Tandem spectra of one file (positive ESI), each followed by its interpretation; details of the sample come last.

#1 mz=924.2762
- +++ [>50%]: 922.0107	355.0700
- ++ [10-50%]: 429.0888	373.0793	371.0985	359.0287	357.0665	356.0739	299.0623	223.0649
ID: Likely siloxane background ion. Confidence 0.95. Retention time: 660 s.

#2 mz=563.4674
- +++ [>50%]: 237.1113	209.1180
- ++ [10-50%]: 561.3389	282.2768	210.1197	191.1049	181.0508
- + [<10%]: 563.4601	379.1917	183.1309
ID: Ion formula probably C35H63O5+. Confidence 0.58. Retention time: 662 s.
Fragment ions: 209.1180 = C12H17O3+; 237.1113 = C13H17O4+; 563.4601 = C35H63O5+ precursor

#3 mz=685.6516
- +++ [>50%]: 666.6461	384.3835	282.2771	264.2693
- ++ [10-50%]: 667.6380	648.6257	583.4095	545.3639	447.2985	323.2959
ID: Ion formula probably C42H86NO5+. The selected precursor is its M+1 isotope peak. Retention time: 695 s.

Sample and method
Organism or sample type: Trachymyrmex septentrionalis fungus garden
Acquired on: maXis
Run details: extract: dichloromethane/methanol; method: C18 reversed phase, ESI, maXis Q-TOF; material: fungus garden
Title: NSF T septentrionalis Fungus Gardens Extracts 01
